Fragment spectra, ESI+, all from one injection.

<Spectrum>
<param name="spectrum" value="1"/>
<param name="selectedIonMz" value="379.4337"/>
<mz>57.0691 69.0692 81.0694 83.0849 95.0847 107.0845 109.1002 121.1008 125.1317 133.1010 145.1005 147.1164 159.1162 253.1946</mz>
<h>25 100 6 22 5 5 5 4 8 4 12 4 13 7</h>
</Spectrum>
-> Low-mass fragments fit 159.1162 C12H15+, 145.1005 C11H13+, 125.1317 C9H17+, 107.0845 C8H11+, 95.0847 C7H11+, 83.0849 C6H11+, 81.0694 C6H9+, 69.0692 C5H9+, 57.0691 C4H9+. Ranked ion formulas (unconfirmed): C27H55+ 0.47. RT 507 s.

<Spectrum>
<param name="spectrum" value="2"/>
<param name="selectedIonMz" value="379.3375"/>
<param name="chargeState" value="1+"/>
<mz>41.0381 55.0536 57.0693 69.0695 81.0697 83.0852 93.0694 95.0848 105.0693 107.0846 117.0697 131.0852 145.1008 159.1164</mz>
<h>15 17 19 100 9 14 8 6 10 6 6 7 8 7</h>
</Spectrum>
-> Ion formula C28H43+; adduct and structure open. Likely class: Steroids and steroid derivatives. This scan alone may not settle the call. RT 508 s.
Ranked candidates: Ergosterol, CC(C)C(C)C=CC(C)C1CCC2C3=CC=C4CC(O)CCC4(C)C3CCC21C as [M+H-H2O]+, p=0.23; CC(C)C(C)C=CC(C)C1CCC2C3C(O)C=C4CC(O)CCC4(C)C3CCC12C as [M+H-2H2O]+, p=0.07; CC1=C(C=CC2=CCCC3(C)C2CCC3C(C)C=CC(C)C(C)C)CC(O)CC1 as [M+H-H2O]+, p=0.04; ergosta-7,22-diene-3beta,6beta-diol, CC(C)C(C)C=CC(C)C1CCC2C3=CC(O)C4CC(O)CCC4(C)C3CCC21C as [M+H-2H2O]+, p=0.03; other, p=0.63
Fragment ions: 41.0381 C3H5+; 55.0536 C4H7+; 57.0693 C4H9+; 69.0695 C5H9+; 81.0697 C6H9+; 83.0852 C6H11+; 93.0694 C7H9+; 95.0848 C7H11+; 105.0693 C8H9+; 107.0846 C8H11+; 117.0697 C9H9+; 131.0852 C10H11+; 145.1008 C11H13+; 159.1164 C12H15+

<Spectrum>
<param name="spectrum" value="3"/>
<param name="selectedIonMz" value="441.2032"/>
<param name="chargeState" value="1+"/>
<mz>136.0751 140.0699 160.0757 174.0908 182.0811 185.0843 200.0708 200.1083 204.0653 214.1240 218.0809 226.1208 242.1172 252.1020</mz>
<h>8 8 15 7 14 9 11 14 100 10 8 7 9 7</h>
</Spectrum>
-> C24H29N2O6+; most likely C24H28N2O6 as [M+H]+. No structure assigned. RT 517 s.
Fragment ions: 136.0751 C8H10NO+; 140.0699 C7H10NO2+; 160.0757 C10H10NO+; 174.0908 C11H12NO+; 182.0811 C9H12NO3+; 200.0708 C12H10NO2+; 204.0653 C11H10NO3+; 218.0809 C12H12NO3+; 226.1208 C15H16NO+; 242.1172 C15H16NO2+; 252.1020 C16H14NO2+

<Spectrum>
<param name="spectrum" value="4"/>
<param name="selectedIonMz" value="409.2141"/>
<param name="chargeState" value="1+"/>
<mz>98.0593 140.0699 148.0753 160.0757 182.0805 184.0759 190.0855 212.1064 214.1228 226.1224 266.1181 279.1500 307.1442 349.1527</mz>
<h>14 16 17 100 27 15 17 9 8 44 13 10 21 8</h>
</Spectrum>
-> C24H29N2O4+; most likely C24H28N2O4 as [M+H]+. No structure assigned. RT 520 s.
Fragment ions: 98.0593 C5H8NO+; 140.0699 C7H10NO2+; 148.0753 C9H10NO+; 160.0757 C10H10NO+; 182.0805 C9H12NO3+; 184.0759 C12H10NO+; 190.0855 C11H12NO2+; 212.1064 C14H14NO+; 214.1228 C14H16NO+; 226.1224 C15H16NO+; 266.1181 C17H16NO2+; 279.1500 C18H19N2O+; 307.1442 C19H19N2O2+; 349.1527 C21H21N2O3+

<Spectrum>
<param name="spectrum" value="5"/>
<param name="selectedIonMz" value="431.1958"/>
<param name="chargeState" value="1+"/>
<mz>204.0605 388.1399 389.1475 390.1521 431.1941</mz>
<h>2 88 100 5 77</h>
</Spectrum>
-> C24H28N2NaO4+; most likely C24H28N2O4 as [M+Na]+. No structure assigned. Another ion of the same compound would help confirm this. RT 522 s.
Fragment ions: 388.1399 C21H21N2NaO4+•; 389.1475 C21H22N2NaO4+; 431.1941 precursor

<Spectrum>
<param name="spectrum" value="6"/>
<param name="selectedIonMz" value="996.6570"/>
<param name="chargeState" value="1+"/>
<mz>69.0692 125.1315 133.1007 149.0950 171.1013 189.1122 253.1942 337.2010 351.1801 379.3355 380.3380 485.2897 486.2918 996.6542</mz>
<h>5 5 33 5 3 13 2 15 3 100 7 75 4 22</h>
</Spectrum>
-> Low-mass fragments fit 133.1007 C10H13+, 69.0692 C5H9+. RT 532 s.

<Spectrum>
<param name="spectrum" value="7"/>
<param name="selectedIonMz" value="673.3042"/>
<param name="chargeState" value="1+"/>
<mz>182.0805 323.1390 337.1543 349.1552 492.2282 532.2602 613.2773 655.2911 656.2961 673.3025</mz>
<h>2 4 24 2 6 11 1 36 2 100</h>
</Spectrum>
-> Possibly a dimer of the ion at 337.1543. Neutral losses: H2O to 655.2911. Ranked ion formulas (unconfirmed): C27H49N2O17+ 0.27. RT 534 s.

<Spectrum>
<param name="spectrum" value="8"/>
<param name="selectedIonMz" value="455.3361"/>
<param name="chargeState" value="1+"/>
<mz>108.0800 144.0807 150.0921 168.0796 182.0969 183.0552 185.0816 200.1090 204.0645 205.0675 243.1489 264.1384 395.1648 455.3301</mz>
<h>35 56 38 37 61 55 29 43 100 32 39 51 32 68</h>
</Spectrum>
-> Low-mass fragments fit 144.0807 C10H10N+, 108.0800 C7H10N+. RT 536 s.

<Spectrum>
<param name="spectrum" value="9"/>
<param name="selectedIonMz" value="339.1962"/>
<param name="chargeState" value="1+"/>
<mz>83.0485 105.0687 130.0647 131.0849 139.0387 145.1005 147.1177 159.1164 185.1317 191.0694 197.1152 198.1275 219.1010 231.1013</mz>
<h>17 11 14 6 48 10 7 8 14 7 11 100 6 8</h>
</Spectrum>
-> Ion formula C22H27O3+; adduct and structure open. This scan alone may not settle the call. Much of the strong signal is not assigned to this ion. RT 538 s.

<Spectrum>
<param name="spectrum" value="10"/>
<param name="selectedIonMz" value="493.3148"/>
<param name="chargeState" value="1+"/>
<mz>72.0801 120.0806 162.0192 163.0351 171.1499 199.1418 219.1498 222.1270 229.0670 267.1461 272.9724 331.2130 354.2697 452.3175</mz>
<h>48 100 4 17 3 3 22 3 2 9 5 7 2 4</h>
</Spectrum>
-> Low-mass fragments fit 120.0806 C8H10N+, 72.0801 C4H10N+. Possible markers: 120.0806 (phenylalanine immonium). RT 544 s.

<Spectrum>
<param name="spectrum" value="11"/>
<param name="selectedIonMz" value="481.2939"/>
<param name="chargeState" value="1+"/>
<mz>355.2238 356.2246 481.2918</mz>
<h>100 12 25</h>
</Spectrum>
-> C28H42NaO5+; most likely C28H42O5 as [M+Na]+. No structure assigned. RT 546 s.
Ranked candidates for C28H42O5 [M+Na]+: Chaxine B, CC(C)C(C)C=CC(C)C1CCC2C(=CC(=O)OC3(C)CCC(O)CC3=O)C(=O)CCC21C, p=0.30; CC(C)C(C)C=CC(C)C1CCC2C(=CC(=O)OC3CCC(C)(O)C(=O)C3)C(=O)CCC21C, p=0.03; other, p=0.67

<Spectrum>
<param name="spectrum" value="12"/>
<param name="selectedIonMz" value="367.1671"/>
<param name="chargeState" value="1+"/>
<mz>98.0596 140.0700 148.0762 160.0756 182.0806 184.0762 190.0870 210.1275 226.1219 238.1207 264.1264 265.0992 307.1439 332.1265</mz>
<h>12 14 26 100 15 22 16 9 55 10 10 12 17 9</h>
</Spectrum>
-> C21H23N2O4+; most likely C21H22N2O4 as [M+H]+. No structure assigned. RT 552 s.
Ranked candidates for C21H22N2O4 [M+H]+: Speradine a, CC(=O)C1=C(O)C2C3C4C(=O)N(C)c5cccc(c54)CC3C(C)(C)N2C1=O, p=0.42; other, p=0.58
Fragment ions: 98.0596 C5H8NO+; 140.0700 C7H10NO2+; 148.0762 C9H10NO+; 160.0756 C10H10NO+; 182.0806 C9H12NO3+; 184.0762 C12H10NO+; 210.1275 C15H16N+; 226.1219 C15H16NO+; 238.1207 C16H16NO+; 264.1264 C17H16N2O+•; 307.1439 C19H19N2O2+; 332.1265 C21H18NO3+

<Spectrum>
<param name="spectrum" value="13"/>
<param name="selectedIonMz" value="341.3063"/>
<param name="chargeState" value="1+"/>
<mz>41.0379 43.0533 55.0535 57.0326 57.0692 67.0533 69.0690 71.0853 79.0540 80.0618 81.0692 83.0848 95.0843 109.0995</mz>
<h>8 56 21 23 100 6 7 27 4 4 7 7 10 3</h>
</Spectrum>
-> C21H41O3+; most likely C21H40O3 as [M+H]+. No structure assigned. RT 555 s.
Ranked candidates for C21H40O3 [M+H]+: Glycidyl stearate, CCCCCCCCCCCCCCCCCC(=O)OCC1CO1, p=0.33; oxiran-2-ylmethyl 16-methylheptadecanoate, CC(C)CCCCCCCCCCCCCCC(=O)OCC1CO1, p=0.04; oxiran-2-ylmethyl 2-octyldecanoate, CCCCCCCCC(CCCCCCCC)C(=O)OCC1CO1, p=0.04; other, p=0.59
Fragment ions: 41.0379 C3H5+; 43.0533 C3H7+; 55.0535 C4H7+; 57.0326 C3H5O+; 57.0692 C4H9+; 67.0533 C5H7+; 69.0690 C5H9+; 71.0853 C5H11+; 81.0692 C6H9+; 83.0848 C6H11+; 95.0843 C7H11+

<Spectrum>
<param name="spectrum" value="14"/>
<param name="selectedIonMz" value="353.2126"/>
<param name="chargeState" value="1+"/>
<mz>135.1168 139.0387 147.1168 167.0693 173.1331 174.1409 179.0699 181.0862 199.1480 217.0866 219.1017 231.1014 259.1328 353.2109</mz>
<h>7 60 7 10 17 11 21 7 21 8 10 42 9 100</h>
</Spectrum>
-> C23H29O3+; most likely C23H28O3 as [M+H]+. No structure assigned. RT 556 s.
Ranked candidates for C23H28O3 [M+H]+: Citreomontanin, CC=C(C)C=C(C)C=C(C)C=CC=CC=Cc1oc(=O)cc(OC)c1C, p=0.26; Citreoviripyrone A, COc1cc(=O)oc(C=CC=CC2C(C)C3(C)C=C(C)C=C(C)C23)c1C, p=0.19; CCC=C(C)C=C(C)C=CC=CC=CC=Cc1oc(=O)cc(OC)c1C, p=0.04; other, p=0.51
Fragment ions: 135.1168 C10H15+; 139.0387 C7H7O3+; 147.1168 C11H15+; 167.0693 C9H11O3+; 179.0699 C10H11O3+; 181.0862 C10H13O3+; 199.1480 C15H19+; 219.1017 C13H15O3+; 231.1014 C14H15O3+; 259.1328 C16H19O3+; 353.2109 precursor

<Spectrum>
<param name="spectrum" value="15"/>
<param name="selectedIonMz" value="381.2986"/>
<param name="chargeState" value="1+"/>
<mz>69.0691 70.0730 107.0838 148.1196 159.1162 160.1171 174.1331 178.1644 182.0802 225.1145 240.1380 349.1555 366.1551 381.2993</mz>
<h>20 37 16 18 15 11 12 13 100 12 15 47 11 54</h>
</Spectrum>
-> Low-mass fragments fit 159.1162 C12H15+, 69.0691 C5H9+. RT 557 s.

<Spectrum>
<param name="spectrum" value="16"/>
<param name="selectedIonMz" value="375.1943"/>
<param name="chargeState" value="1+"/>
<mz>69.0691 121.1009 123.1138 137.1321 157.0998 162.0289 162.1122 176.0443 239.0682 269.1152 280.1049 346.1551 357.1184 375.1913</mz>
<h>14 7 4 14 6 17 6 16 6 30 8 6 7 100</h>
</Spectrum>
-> C23H28NaO3+; most likely C23H28O3 as [M+Na]+. No structure assigned. Another ion of the same compound would help confirm this. RT 558 s.
Fragment ions: 69.0691 C5H9+; 121.1009 C9H13+; 137.1321 C10H17+; 157.0998 C12H13+; 162.0289 C7H7NaO3+•; 176.0443 C8H9NaO3+•; 239.0682 C13H12NaO3+; 280.1049 C16H17NaO3+•; 375.1913 precursor

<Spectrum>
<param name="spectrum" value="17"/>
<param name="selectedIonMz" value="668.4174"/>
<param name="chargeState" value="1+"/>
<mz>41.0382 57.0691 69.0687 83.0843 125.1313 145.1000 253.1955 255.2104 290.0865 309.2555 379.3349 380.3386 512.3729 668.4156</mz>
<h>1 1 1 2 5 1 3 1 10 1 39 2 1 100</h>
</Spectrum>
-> Low-mass fragments fit 125.1313 C9H17+. Ranked ion formulas (unconfirmed): C39H58NO8+ 0.20; C37H59NNaO8+ 0.08. RT 562 s.

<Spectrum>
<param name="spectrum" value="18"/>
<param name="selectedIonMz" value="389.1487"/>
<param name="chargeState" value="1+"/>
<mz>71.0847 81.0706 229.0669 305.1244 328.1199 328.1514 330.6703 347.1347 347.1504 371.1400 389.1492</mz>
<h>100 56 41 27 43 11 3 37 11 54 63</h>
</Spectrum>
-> Neutral losses: C2H2O to 347.1347. Low-mass fragments fit 71.0847 C5H11+. RT 576 s.

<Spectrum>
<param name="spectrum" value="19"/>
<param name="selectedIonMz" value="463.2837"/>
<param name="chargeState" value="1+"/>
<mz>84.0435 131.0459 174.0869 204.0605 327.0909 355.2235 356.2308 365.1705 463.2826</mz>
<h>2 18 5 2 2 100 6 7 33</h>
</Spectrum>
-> C28H40NaO4+; most likely C28H40O4 as [M+Na]+. No structure assigned. RT 577 s.
Ranked candidates for C28H40O4 [M+Na]+: Jiangxienone, CC(C)C(C)C=CC(C)C1CCC2C(=CC(=O)OC3(C)CCC=CC3=O)C(=O)CCC21C, p=0.48; other, p=0.52
Fragment ions: 131.0459 C7H8NaO+; 355.2235 C21H32NaO3+; 365.1705 C21H26NaO4+; 463.2826 precursor

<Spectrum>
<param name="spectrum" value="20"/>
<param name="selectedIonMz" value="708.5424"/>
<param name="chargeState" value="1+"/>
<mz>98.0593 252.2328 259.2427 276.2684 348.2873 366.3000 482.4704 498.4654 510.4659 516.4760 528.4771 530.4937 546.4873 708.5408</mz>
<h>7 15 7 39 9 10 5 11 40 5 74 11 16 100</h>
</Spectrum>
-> Tentatively the lipid HexCer 35:4;O2 (C41H73NO8, [M+H]+). RT 591 s.
Fragment ions: 98.0593 C5H8NO+; 252.2328 C16H30NO+; 259.2427 C19H31+; 276.2684 C19H34N+; 348.2873 C22H38NO2+; 366.3000 C22H40NO3+; 482.4704 C34H60N+; 498.4654 C34H60NO+; 510.4659 C35H60NO+; 516.4760 C34H62NO2+; 528.4771 C35H62NO2+; 530.4937 C35H64NO2+; 546.4873 C35H64NO3+; 708.5408 precursor

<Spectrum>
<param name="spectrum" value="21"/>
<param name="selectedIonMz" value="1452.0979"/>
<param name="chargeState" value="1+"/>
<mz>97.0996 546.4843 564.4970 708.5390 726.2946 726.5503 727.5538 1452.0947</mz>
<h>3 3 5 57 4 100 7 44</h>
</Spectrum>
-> Ion formula probably C82H151N2O18+. Another ion of the same compound would help confirm this. Much of the strong signal is not assigned to this ion. RT 593 s.

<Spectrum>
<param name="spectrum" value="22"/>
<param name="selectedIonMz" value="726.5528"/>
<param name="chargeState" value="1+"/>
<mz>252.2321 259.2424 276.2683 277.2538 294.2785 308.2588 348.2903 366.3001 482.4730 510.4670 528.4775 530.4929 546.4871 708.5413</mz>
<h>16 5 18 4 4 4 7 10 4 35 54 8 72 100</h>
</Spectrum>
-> Probably HexCer 35:3;O3, C41H75NO9, as [M+H]+. RT 593 s.
Fragment ions: 252.2321 C16H30NO+; 259.2424 C19H31+; 276.2683 C19H34N+; 348.2903 C22H38NO2+; 366.3001 C22H40NO3+; 482.4730 C34H60N+; 528.4775 C35H62NO2+; 530.4929 C35H64NO2+; 546.4871 C35H64NO3+; 708.5413 C41H74NO8+

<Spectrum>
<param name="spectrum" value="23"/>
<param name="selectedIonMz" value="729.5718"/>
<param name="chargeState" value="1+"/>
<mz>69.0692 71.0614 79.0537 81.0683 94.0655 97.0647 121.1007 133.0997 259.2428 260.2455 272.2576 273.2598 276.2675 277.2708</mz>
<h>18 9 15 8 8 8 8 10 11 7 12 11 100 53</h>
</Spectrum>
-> Probably HexCer 35:2;O3, C41H77NO9, as [M+H]+. What was isolated is the M+1 isotope of that ion. RT 599 s.

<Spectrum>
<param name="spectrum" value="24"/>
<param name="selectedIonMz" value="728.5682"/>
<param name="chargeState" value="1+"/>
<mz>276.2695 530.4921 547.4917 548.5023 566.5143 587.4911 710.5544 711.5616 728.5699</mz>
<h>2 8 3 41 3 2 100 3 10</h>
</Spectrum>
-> C41H78NO9+; most likely C41H77NO9 as [M+H]+. No structure assigned. Likely class: Sphingolipids. RT 600 s.
Fragment ions: 530.4921 C35H64NO2+; 548.5023 C35H66NO3+; 710.5544 C41H76NO8+; 728.5699 precursor

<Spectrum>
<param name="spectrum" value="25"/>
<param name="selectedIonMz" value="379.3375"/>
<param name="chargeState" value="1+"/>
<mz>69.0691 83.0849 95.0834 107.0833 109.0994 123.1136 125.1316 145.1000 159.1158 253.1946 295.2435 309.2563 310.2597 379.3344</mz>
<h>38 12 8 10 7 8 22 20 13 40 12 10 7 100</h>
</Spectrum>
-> Tentatively Ergosterol, CC(C)C(C)C=CC(C)C1CCC2C3=CC=C4CC(O)CCC4(C)C3CCC21C (C28H44O, [M+H-H2O]+). Likely class: Steroids and steroid derivatives. RT 627 s.
Ranked candidates for C28H44O [M+H-H2O]+: Ergosterol, CC(C)C(C)C=CC(C)C1CCC2C3=CC=C4CC(O)CCC4(C)C3CCC21C, p=0.68; other, p=0.32
Fragment ions: 69.0691 C5H9+; 83.0849 C6H11+; 125.1316 C9H17+; 145.1000 C11H13+; 159.1158 C12H15+; 253.1946 C19H25+; 309.2563 C23H33+; 379.3344 precursor

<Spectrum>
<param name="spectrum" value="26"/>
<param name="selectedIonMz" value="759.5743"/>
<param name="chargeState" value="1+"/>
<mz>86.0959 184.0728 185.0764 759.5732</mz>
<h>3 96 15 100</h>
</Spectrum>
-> Probably PC 34:2, C42H80NO8P, as [M+H]+. What was isolated is the M+1 isotope of that ion. RT 634 s.

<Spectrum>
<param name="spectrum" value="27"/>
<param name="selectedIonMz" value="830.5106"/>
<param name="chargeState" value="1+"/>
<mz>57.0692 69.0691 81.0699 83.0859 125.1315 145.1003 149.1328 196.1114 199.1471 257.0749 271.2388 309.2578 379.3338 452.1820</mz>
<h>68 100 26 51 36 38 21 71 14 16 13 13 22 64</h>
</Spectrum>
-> Low-mass fragments fit 149.1328 C11H17+, 145.1003 C11H13+, 125.1315 C9H17+, 83.0859 C6H11+, 81.0699 C6H9+, 69.0691 C5H9+, 57.0692 C4H9+. RT 640 s.

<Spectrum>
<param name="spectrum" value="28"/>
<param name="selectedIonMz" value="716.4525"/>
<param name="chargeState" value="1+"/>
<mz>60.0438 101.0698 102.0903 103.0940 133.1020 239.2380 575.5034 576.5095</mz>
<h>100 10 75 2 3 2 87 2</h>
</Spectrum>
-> Low-mass fragments fit 101.0698 C4H9N2O+, 60.0438 C2H6NO+. RT 642 s.

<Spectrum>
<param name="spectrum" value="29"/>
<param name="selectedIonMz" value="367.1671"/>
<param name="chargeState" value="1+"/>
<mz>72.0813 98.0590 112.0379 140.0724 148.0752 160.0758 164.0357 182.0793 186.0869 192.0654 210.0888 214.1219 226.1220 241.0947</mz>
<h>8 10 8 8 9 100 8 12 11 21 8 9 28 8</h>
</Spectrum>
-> C21H23N2O4+; most likely C21H22N2O4 as [M+H]+. No structure assigned. RT 644 s.
Ranked candidates for C21H22N2O4 [M+H]+: Speradine a, CC(=O)C1=C(O)C2C3C4C(=O)N(C)c5cccc(c54)CC3C(C)(C)N2C1=O, p=0.42; other, p=0.58
Fragment ions: 72.0813 C4H10N+; 98.0590 C5H8NO+; 148.0752 C9H10NO+; 160.0758 C10H10NO+; 192.0654 C10H10NO3+; 214.1219 C14H16NO+; 226.1220 C15H16NO+

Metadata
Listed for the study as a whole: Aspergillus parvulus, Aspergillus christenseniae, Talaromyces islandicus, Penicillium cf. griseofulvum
Mass spectrometer: 6545 Q-TOF LC/MS
Title: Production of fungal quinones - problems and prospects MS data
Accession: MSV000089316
